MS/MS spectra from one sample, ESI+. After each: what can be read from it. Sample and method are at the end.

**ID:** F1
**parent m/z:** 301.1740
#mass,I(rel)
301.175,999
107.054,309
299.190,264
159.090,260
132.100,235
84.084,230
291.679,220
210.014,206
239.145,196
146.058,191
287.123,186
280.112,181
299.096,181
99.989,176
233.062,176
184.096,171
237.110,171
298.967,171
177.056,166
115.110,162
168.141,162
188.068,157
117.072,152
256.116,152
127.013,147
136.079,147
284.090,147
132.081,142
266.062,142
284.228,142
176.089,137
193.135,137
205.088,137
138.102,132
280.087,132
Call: Best ion formula, uncertain: C14H25N2O5+. This ion alone may not settle the call. Much of the strong signal is not assigned to this ion. RT = 147 s

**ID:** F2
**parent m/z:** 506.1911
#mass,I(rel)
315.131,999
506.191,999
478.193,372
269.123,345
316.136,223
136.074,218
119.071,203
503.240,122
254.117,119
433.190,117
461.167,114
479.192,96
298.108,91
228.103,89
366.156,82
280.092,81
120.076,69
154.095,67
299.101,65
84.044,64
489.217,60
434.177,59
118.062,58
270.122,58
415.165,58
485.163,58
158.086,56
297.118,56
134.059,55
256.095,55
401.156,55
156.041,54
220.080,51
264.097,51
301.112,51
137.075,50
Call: Likely formula C27H27N3O7 ([M+H]+, ion C27H28N3O7+). This scan alone may not settle the call. (p = 0.92). RT = 147 s.
Possible structures for C27H27N3O7 [M+H]+ (probability): NC1Cc2ccc(O)c(c2)Oc2ccc(cc2)CC(C(=O)O)NC(=O)C(Cc2ccc(O)cc2)NC1=O (in silico) 13% | none of these 87%
Annotated peaks: 84.044 = C4H6NO+ | 119.071 = C5H11O3+ | 134.059 = C8H8NO+ | 136.074 = C8H10NO+ | 154.095 = C7H12N3O+ | 220.080 = C8H14NO6+ | 228.103 = C14H14NO2+ | 254.117 = C16H16NO2+ | 256.095 = C15H14NO3+ | 264.097 = C12H14N3O4+ | 270.122 = C15H16N3O2+ | 280.092 = C12H14N3O5+ | 298.108 = C17H16NO4+ | 299.101 = C16H15N2O4+ | 315.131 = C17H19N2O4+ | 401.156 = C22H25O7+ | 415.165 = C25H23N2O4+ | 461.167 = C26H25N2O6+ | 478.193 = C26H28N3O6+ | 506.191 = precursor

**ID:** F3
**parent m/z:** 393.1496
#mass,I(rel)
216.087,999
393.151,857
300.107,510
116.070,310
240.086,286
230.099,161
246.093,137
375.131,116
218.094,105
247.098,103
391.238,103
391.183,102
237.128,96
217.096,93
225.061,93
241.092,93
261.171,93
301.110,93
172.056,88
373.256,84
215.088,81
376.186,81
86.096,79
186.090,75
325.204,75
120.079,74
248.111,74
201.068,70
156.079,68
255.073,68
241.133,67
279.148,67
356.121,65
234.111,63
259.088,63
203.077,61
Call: Likely formula C16H20N6O6 ([M+H]+, ion C16H21N6O6+). This scan alone may not settle the call. (p = 0.77). RT = 148 s.
Possible structures for C16H20N6O6 [M+H]+ (probability): COC(=O)NC(C(=O)OC)C(O)Cc1c(C)nc2n(C)c3nc[nH]c3c(=O)n12 39% | none of these 61%
Annotated peaks: 86.096 = C5H12N+ | 116.070 = C5H10NO2+ | 120.079 = C8H10N+ | 156.079 = C11H10N+ | 186.090 = C12H12NO+ | 203.077 = C6H11N4O4+ | 217.096 = C12H13N2O2+ | 225.061 = C8H9N4O4+ | 234.111 = C13H16NO3+ | 247.098 = C15H11N4+ | 261.171 = C14H21N4O+ | 300.107 = C14H14N5O3+ | 393.151 = precursor

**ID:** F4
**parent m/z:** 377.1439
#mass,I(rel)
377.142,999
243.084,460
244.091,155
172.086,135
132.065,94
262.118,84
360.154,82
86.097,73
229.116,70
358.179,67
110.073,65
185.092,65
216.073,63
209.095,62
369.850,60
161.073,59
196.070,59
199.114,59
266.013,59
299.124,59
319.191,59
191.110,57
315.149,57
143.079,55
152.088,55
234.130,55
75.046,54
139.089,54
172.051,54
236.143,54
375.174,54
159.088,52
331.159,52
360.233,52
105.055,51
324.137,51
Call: Tentatively Riboflavin, Cc1cc2nc3c(=O)[nH]c(=O)nc-3n(CC(O)C(O)C(O)CO)c2cc1C (C17H20N4O6, [M+H]+). (p = 0.58). RT = 149 s.
Possible structures for C17H20N4O6 [M+H]+ (probability): Riboflavin, Cc1cc2nc3c(=O)[nH]c(=O)nc-3n(CC(O)C(O)C(O)CO)c2cc1C 58% | Cc1ccc2c(nc3c(=O)[nH]c(=O)nc-3n2CC(O)C(O)C(O)CO)c1C 8% | none of these 34%
Annotated peaks: 86.097 = C5H12N+ | 105.055 = C4H9O3+ | 132.065 = C5H10NO3+ | 159.088 = C5H11N4O2+ | 172.051 = C9H6N3O+ | 172.086 = C10H10N3+ | 185.092 = C8H13N2O3+ | 196.070 = C8H10N3O3+ | 209.095 = C15H13O+ | 229.116 = C10H17N2O4+ | 243.084 = C11H15O6+ | 244.091 = C9H14N3O5+ | 262.118 = C13H16N3O3+ | 299.124 = C13H19N2O6+ | 377.142 = precursor

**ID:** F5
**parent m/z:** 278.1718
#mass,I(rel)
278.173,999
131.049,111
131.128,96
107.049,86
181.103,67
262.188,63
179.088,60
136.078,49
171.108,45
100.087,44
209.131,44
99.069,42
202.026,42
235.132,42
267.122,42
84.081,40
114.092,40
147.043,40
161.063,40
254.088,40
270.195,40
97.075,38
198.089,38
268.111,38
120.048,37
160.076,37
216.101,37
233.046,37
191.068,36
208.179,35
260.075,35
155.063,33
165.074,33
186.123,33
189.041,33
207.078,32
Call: Best ion formula, uncertain: C14H25NNaO3+. This ion alone may not settle the call. RT = 150 s

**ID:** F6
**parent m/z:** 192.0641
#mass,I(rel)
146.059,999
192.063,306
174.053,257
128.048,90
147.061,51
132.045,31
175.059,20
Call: Likely (2-oxo-2,3-dihydro-1H-indol-3-yl)acetic acid, O=C(O)CC1C(O)=Nc2ccccc21 (C10H9NO3, [M+H]+). (p = 0.78). RT = 151 s.
Possible structures for C10H9NO3 [M+H]+ (probability): (2-oxo-2,3-dihydro-1H-indol-3-yl)acetic acid, O=C(O)CC1C(O)=Nc2ccccc21 78% | 4-hydroxy-1,2-dihydroquinoline-2-carboxylic acid, O=C(O)C1C=C(O)c2ccccc2N1 3% | none of these 19%
Annotated peaks: 128.048 = C9H6N+ | 146.059 = C9H8NO+ | 174.053 = C10H8NO2+ | 192.063 = precursor

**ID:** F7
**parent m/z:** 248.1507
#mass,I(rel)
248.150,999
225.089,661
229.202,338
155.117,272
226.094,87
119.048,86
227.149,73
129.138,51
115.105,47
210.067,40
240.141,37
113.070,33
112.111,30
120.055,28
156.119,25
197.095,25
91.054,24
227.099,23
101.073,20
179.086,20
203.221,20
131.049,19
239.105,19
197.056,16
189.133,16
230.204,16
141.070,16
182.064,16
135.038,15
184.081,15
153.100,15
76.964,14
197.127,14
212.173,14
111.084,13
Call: Best ion formula, uncertain: C11H22NO5+. This scan alone may not settle the call. Much of the strong signal is not assigned to this ion. RT = 151 s

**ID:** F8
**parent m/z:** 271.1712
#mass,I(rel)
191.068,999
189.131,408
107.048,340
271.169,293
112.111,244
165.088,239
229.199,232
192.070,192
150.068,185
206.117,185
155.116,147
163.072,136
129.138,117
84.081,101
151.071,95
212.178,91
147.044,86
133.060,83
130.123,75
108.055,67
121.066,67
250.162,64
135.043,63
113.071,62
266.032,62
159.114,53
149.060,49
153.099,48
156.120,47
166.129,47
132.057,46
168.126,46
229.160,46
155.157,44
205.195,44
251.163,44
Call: By mass alone: 129.138 C7H17N2+, 112.111 C7H14N+, 84.081 C5H10N+. RT = 153 s

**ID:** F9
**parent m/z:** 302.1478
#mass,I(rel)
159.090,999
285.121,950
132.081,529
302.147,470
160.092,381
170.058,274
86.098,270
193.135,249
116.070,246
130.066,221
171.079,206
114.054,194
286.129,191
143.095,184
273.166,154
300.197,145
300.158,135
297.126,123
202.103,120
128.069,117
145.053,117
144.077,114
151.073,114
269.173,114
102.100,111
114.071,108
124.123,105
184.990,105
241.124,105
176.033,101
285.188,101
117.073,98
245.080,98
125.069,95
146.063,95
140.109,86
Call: Tentatively trp-pro, NC(Cc1c[nH]c2ccccc12)C(=O)N1CCCC1C(=O)O or a related isomer (C16H19N3O3, [M+H]+). (p = 0.58). RT = 154 s.
Possible structures for C16H19N3O3 [M+H]+ (probability): trp-pro, NC(Cc1c[nH]c2ccccc12)C(=O)N1CCCC1C(=O)O 43% | NC(Cc1cc2ccccc2[nH]1)C(=O)N1CCCC1C(=O)O 6% | none of these 51%
Annotated peaks: 114.054 = C5H8NO2+ | 116.070 = C5H10NO2+ | 128.069 = C6H10NO2+ | 130.066 = C9H8N+ | 132.081 = C9H10N+ | 144.077 = C5H10N3O2+ | 159.090 = C10H11N2+ | 170.058 = C11H8NO+ | 171.079 = C12H11O+ | 176.033 = C9H6NO3+ | 285.121 = C16H17N2O3+ | 302.147 = precursor

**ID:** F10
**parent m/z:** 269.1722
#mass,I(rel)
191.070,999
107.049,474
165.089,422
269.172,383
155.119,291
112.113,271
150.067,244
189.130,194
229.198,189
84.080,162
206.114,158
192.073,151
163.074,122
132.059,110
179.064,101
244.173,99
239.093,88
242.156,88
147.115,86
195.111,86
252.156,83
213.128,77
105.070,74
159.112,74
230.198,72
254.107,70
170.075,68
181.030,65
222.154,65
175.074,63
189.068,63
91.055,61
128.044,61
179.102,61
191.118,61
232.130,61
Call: By mass alone: 112.113 C7H14N+, 105.070 C8H9+, 84.080 C5H10N+. RT = 154 s

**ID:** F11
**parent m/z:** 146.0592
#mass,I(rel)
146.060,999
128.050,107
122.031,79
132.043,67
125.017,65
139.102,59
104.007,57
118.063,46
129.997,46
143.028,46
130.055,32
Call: Composition C9H8NO+; not identified further. RT = 155 s

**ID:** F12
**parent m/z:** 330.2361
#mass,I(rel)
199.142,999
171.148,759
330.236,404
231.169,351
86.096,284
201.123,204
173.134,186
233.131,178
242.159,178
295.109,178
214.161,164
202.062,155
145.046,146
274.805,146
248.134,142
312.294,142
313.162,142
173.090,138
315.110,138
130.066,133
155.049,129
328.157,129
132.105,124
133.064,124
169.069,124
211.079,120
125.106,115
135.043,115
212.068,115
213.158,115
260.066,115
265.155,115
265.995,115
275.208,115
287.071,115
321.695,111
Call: Likely formula C16H31N3O4 ([M+H]+, ion C16H32N3O4+). This scan alone may not settle the call. (p = 0.92). RT = 156 s.
Annotated peaks: 86.096 = C5H12N+ | 125.106 = C7H13N2+ | 130.066 = C9H8N+ | 133.064 = C9H9O+ | 135.043 = C8H7O2+ | 155.049 = C11H7O+ | 171.148 = C9H19N2O+ | 173.090 = C7H13N2O3+ | 199.142 = C10H19N2O2+ | 201.123 = C9H17N2O3+ | 213.158 = C11H21N2O2+ | 231.169 = C11H23N2O3+ | 330.236 = precursor

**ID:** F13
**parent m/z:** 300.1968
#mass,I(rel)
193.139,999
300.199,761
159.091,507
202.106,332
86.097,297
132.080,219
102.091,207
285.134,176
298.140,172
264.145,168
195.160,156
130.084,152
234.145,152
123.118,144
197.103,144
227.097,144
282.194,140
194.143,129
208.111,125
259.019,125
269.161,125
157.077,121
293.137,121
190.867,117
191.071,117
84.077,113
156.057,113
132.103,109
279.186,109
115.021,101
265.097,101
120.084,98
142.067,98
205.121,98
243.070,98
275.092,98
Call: By mass alone: 132.103 C6H14NO2+, 86.097 C5H12N+. RT = 158 s

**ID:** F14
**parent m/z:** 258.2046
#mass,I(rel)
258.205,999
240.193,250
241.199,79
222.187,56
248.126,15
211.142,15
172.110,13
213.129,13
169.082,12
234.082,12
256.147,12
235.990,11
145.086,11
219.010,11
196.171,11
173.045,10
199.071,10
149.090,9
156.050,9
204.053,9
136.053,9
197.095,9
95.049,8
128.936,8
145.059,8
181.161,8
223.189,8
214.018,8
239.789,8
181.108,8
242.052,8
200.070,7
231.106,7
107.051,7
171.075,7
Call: Likely formula C14H27NO3 ([M+H]+, ion C14H28NO3+). (p = 0.78). RT = 159 s.
Annotated peaks: 145.086 = C7H13O3+ | 196.171 = C12H22NO+ | 240.193 = C14H26NO2+ | 258.205 = precursor

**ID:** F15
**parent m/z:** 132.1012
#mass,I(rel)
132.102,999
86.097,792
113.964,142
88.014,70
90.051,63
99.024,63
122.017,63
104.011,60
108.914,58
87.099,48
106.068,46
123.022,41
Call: Likely formula C6H13NO2 ([M+H]+, ion C6H14NO2+). This scan alone may not settle the call. (p = 0.89). RT = 159 s.
Possible structures for C6H13NO2 [M+H]+ (probability): Isoleucine, CCC(C)C(N)C(=O)O 27% | Leucine, CC(C)CC(N)C(=O)O 4% | none of these 69%
Annotated peaks: 86.097 = C5H12N+ | 132.102 = precursor

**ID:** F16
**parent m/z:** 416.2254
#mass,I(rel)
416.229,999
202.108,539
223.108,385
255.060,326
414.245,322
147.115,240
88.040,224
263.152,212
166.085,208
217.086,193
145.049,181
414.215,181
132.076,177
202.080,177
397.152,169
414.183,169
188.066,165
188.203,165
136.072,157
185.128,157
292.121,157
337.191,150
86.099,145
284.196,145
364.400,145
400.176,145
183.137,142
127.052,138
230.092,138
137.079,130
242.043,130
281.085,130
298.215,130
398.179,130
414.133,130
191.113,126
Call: Composition C20H34NO8+; not identified further. This scan alone may not settle the call. RT = 160 s

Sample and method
Sample origin: Mus musculus
Acquired on: maXis
Preparation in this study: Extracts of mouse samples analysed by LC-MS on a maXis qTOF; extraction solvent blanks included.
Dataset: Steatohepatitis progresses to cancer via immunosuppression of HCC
